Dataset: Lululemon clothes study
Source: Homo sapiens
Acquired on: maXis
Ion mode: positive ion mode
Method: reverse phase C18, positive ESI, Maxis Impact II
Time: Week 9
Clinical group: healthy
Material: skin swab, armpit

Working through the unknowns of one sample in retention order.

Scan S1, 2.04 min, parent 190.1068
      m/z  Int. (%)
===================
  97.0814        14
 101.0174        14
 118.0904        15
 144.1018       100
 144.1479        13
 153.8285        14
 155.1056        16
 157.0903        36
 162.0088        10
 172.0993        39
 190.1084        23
The ion is C8H16NO4+.

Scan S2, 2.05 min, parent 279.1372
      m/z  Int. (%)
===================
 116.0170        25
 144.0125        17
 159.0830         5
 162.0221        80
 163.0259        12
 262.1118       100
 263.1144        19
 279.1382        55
Ion C11H23N2O4S+, likely [M+H]+ of C11H22N2O4S; structure open. Class: Carboxylic acids and derivatives.
Annotated peaks: 116.0170 = C4H6NOS+; 144.0125 = C5H6NO2S+; 159.0830 = C8H15OS+; 162.0221 = C5H8NO3S+; 262.1118 = C11H20NO4S+ (NH3 lost); 279.1382 = C11H23N2O4S+ (precursor)

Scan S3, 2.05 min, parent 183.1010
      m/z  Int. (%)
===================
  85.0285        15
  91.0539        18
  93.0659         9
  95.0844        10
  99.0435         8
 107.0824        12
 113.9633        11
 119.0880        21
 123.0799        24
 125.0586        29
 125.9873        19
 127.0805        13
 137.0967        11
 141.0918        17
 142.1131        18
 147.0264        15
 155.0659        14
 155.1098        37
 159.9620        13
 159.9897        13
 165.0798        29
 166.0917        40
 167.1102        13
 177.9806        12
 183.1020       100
Ion C10H15O3+, likely [M+H]+ of C10H14O3; structure open.

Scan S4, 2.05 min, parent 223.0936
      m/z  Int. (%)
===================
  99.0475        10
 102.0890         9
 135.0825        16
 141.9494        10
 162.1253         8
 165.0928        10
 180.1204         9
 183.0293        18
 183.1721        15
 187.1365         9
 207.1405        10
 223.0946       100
Ion formula probably C10H16NaO4+. Another ion of the same compound would help confirm this.

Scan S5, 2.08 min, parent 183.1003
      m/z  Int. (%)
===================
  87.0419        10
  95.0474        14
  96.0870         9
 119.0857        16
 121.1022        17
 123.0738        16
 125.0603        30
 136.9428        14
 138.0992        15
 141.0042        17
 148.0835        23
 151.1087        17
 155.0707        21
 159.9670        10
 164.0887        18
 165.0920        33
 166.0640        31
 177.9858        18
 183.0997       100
The ion is C10H15O3+. This scan alone may not settle the call.

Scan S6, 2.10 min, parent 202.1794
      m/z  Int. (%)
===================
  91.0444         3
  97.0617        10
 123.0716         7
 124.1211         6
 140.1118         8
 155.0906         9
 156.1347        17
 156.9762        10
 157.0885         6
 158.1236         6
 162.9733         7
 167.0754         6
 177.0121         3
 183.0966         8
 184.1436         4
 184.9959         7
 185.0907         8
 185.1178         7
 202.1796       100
Ion formula probably C11H24NO2+. This scan alone may not settle the call.

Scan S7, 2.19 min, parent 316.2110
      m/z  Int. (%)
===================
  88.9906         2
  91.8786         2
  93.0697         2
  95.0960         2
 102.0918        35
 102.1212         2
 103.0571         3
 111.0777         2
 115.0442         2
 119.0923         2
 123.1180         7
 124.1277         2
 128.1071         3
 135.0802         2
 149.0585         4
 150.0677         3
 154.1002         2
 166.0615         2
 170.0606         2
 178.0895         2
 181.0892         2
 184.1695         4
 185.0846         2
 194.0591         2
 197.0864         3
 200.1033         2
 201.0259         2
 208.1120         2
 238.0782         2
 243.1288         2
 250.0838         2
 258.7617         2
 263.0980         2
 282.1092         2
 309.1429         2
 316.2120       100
Ion C16H30NO5+, likely [M+H]+ of C16H29NO5; structure open. This scan alone may not settle the call.
Ranked candidates for C16H29NO5 [M+H]+: COC(=O)CCC(=O)OCCN1C(C)(C)CC(O)CC1(C)C: 0.09; CC1(C)CC(OC(=O)CCCC(=O)O)CC(C)(C)N1CCO (in silico): 0.03; other: 0.88
Annotated peaks: 93.0697 = C7H9+; 102.0918 = C5H12NO+; 123.1180 = C9H15+; 128.1071 = C7H14NO+; 135.0802 = C9H11O+; 149.0585 = C9H9O2+; 184.1695 = C11H22NO+; 316.2120 = C16H30NO5+ (precursor)

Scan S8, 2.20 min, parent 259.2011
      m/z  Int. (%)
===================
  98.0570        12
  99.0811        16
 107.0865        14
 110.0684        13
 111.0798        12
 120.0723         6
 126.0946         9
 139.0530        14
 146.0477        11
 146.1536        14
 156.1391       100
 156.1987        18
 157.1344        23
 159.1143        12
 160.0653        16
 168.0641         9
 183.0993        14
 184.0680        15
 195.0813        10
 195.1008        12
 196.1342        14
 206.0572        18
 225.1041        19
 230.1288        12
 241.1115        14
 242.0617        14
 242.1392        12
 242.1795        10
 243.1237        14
Ion formula probably C13H27N2O3+. This scan alone may not settle the call.

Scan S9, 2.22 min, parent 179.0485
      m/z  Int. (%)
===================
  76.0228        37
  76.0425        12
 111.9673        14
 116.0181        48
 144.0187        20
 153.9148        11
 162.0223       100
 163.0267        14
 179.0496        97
[M+H]+ of C5H10N2O3S; probably Cys-gly, NC(CS)C(=O)NCC(=O)O or a near isomer. Class: Carboxylic acids and derivatives.
Ranked candidates for C5H10N2O3S [M+H]+: Cys-gly, NC(CS)C(=O)NCC(=O)O: 0.70; 2-amino-3-[(2-sulfanylacetyl)amino]propanoic acid, NC(CNC(=O)CS)C(=O)O: 0.08; other: 0.22
Annotated peaks: 76.0228 = C2H6NS+; 116.0181 = C4H6NOS+ (CH5NO2 lost); 162.0223 = C5H8NO3S+ (NH3 lost); 179.0496 = C5H11N2O3S+ (precursor)

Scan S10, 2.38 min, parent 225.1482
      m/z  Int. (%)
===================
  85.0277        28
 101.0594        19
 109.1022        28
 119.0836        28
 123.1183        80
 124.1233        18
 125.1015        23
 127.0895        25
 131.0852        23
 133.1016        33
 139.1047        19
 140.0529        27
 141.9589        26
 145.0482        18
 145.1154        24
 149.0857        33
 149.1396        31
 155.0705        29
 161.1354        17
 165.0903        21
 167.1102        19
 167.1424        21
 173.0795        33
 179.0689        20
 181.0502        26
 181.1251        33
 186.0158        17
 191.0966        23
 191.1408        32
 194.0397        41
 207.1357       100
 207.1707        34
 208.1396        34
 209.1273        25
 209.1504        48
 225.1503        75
The ion is C13H21O3+. This scan alone may not settle the call. Some main peaks are unassigned, so the spectrum may be mixed.

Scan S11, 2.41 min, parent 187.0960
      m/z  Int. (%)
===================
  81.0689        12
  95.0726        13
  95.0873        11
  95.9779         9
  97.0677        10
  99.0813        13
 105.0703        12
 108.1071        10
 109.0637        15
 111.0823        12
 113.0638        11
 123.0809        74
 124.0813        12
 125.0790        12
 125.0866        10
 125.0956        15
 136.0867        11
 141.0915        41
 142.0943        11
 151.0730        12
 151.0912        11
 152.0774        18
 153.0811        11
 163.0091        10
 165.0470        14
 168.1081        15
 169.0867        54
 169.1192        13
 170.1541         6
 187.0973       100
Ion C9H15O4+, likely [M+H]+ of C9H14O4; structure open.
Annotated peaks: 81.0689 = C6H9+; 95.0873 = C7H11+ (C2H4O4 lost); 99.0813 = C6H11O+ (C3H4O3 lost); 105.0703 = C8H9+ (CH6O4 lost); 109.0637 = C7H9O+ (C2H6O3 lost); 111.0823 = C7H11O+ (C2H4O3 lost); 123.0809 = C8H11O+ (CH2O2 + H2O lost); 125.0956 = C8H13O+ (CH2O3 lost); 141.0915 = C8H13O2+ (CH2O2 lost); 169.0867 = C9H13O3+ (H2O lost); 187.0973 = C9H15O4+ (precursor)

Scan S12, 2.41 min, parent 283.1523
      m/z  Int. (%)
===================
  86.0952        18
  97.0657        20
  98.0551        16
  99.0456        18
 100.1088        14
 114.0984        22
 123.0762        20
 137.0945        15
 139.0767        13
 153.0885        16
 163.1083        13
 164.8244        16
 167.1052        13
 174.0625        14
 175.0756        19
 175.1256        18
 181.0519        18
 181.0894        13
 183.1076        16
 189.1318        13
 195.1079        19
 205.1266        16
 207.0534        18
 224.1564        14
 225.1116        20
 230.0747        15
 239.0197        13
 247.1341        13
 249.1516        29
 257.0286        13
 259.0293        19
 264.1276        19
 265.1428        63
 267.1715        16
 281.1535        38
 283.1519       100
Losses from the precursor: H2O to 265.1428, C6H10O4 to 137.0945. Small ions: 86.0952 C5H12N+. Possible markers: 86.0952 (leucine or isoleucine immonium).

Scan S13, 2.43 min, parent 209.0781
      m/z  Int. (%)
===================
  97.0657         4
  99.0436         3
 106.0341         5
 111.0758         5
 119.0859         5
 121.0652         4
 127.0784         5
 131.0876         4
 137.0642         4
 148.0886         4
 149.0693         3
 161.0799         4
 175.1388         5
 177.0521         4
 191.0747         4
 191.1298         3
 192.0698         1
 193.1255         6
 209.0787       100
The ion is C9H14NaO4+. Another ion of the same compound would help confirm this.

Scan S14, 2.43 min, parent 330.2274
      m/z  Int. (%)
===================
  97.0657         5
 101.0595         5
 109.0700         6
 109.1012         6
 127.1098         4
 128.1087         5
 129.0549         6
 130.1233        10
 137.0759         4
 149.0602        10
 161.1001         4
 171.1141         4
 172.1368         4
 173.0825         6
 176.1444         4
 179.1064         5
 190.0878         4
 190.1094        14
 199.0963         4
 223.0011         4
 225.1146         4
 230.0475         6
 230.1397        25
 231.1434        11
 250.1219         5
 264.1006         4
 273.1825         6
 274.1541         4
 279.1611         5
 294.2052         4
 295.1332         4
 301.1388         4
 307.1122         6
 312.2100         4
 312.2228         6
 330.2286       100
Ion formula probably C17H32NO5+. This scan alone may not settle the call.

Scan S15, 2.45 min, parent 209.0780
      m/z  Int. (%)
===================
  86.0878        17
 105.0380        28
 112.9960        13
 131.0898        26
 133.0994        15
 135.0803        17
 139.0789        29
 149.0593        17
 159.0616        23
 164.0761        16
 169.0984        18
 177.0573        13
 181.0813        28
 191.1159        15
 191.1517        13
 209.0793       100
Ion formula probably C9H14NaO4+. This scan alone may not settle the call.

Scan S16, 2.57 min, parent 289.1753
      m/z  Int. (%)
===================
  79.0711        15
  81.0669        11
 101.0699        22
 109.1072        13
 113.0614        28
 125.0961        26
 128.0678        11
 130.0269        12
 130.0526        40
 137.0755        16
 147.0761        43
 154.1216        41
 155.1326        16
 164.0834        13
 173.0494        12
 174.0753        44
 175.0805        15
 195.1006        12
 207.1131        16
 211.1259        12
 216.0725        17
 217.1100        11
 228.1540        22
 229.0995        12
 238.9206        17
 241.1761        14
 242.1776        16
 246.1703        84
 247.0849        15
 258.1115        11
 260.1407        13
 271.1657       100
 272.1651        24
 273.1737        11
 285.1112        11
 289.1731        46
Ion C13H25N2O5+, likely [M+H]+ of C13H24N2O5; structure open. Class: Carboxylic acids and derivatives. This scan alone may not settle the call.
Ranked candidates for C13H24N2O5 [M+H]+: 5-amino-2-(3-hydroxyoctanoylamino)-5-oxopentanoic acid, CCCCCC(O)CC(=O)NC(CCC(N)=O)C(=O)O (in silico): 0.14; CCCCC(C)(O)CC(=O)NC(CCC(N)=O)C(=O)O: 0.05; other: 0.81
Annotated peaks: 101.0699 = C4H9N2O+; 113.0614 = C6H9O2+; 125.0961 = C8H13O+; 147.0761 = C5H11N2O3+; 154.1216 = C9H16NO+; 174.0753 = C7H12NO4+; 195.1006 = C11H15O3+ (C2H10N2O2 lost); 207.1131 = C11H15N2O2+ (C2H10O3 lost); 246.1703 = C12H24NO4+ (HNCO lost); 271.1657 = C13H23N2O4+ (H2O lost); 289.1731 = C13H25N2O5+ (precursor)
